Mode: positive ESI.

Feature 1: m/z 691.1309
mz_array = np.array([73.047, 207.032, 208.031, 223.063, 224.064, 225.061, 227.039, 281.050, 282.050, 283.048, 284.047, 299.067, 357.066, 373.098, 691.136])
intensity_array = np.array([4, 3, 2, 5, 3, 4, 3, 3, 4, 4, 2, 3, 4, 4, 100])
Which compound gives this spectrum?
Likely siloxane background ion. It comes off at 19.9 min.

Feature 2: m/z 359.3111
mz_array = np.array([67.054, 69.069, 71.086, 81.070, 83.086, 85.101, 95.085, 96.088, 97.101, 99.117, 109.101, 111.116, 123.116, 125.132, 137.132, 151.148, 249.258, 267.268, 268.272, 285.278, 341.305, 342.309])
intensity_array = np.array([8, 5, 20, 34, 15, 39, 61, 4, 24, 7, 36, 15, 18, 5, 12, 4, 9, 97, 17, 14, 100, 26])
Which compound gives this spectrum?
Likely the lipid MG 18:0 (C21H42O4, [M+H]+). It comes off at 16.2 min.
Assigned peaks: 67.054 C5H7+; 69.069 C5H9+; 71.086 C5H11+; 81.070 C6H9+; 83.086 C6H11+; 85.101 C6H13+; 95.085 C7H11+; 97.101 C7H13+; 99.117 C7H15+; 109.101 C8H13+; 111.116 C8H15+; 123.116 C9H15+; 125.132 C9H17+; 137.132 C10H17+; 249.258 C18H33+; 267.268 C18H35O+; 285.278 C18H37O2+; 341.305 C21H41O3+

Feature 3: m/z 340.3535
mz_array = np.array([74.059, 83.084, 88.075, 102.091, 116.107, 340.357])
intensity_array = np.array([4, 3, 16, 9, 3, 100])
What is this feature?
[M+H]+ of C22H45NO; a weak lead is Docosanamide, CCCCCCCCCCCCCCCCCCCCCC(N)=O or something close to it. Class: Fatty Acyls. It comes off at 19.1 min.
Assigned peaks: 74.059 C3H8NO+; 83.084 C6H11+; 88.075 C4H10NO+; 102.091 C5H12NO+; 116.107 C6H14NO+; 340.357 precursor
Possible structures for C22H45NO [M+H]+ (probability): Docosanamide, CCCCCCCCCCCCCCCCCCCCCC(N)=O 0.69; amylamine-C17:0, CCCCCCCCCCCCCCCCC(=O)NCCCCC 0.03; not listed 0.28

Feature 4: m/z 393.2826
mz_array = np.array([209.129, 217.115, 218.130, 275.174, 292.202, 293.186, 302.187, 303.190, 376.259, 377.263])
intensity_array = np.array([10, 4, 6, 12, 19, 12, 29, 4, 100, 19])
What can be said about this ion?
Tentatively CC(C)(C)C(=O)Nc1cc(NC(=O)C(C)(C)C)cc(NC(=O)C(C)(C)C)c1 (C21H33N3O3, [M+NH4]+). Class: Benzene and substituted derivatives. It comes off at 9.5 min.
Assigned peaks: 209.129 C11H17N2O2+; 275.174 C16H23N2O2+; 292.202 C16H26N3O2+; 293.186 C16H25N2O3+; 376.259 C21H34N3O3+
Possible structures for C21H33N3O3 [M+NH4]+ (probability): CC(C)(C)C(=O)Nc1cc(NC(=O)C(C)(C)C)cc(NC(=O)C(C)(C)C)c1 0.67; N-[3,5-bis(2-methylbutanoylamino)phenyl]-2-methylbutanamide, CCC(C)C(=O)Nc1cc(NC(=O)C(C)CC)cc(NC(=O)C(C)CC)c1 0.05; not listed 0.28

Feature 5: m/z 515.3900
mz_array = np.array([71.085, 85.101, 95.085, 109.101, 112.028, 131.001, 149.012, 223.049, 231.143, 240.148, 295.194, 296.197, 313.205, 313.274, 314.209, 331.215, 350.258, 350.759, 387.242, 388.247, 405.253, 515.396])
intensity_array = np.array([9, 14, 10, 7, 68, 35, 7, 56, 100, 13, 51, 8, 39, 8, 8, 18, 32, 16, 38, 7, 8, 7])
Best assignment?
By mass alone: 109.101 C8H13+, 95.085 C7H11+, 85.101 C6H13+, 71.085 C5H11+. It comes off at 14.7 min.

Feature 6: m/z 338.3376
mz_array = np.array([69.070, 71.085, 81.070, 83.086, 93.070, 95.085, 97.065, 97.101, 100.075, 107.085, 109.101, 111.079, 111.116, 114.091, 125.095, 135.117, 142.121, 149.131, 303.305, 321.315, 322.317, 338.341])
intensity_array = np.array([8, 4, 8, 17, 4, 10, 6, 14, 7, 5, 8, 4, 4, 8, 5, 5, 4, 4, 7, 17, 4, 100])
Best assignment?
Ion C22H44NO+, likely [M+H]+ of C22H43NO; structure open. Class: Fatty Acyls. It comes off at 17.8 min.
Assigned peaks: 69.070 C5H9+; 71.085 C5H11+; 81.070 C6H9+; 83.086 C6H11+; 93.070 C7H9+; 95.085 C7H11+; 97.065 C6H9O+; 97.101 C7H13+; 100.075 C5H10NO+; 107.085 C8H11+; 109.101 C8H13+; 111.079 C7H11O+; 111.116 C8H15+; 114.091 C6H12NO+; 125.095 C8H13O+; 135.117 C10H15+; 142.121 C8H16NO+; 303.305 C22H39+; 321.315 C22H41O+; 338.341 precursor

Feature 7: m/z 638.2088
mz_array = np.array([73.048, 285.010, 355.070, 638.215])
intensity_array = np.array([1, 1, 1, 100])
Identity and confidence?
Likely siloxane background ion. This scan alone may not settle the call. It comes off at 22.0 min.

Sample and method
MS platform: impact
This injection: run type: blank
Data set: Burkholderia trimethoprim LB
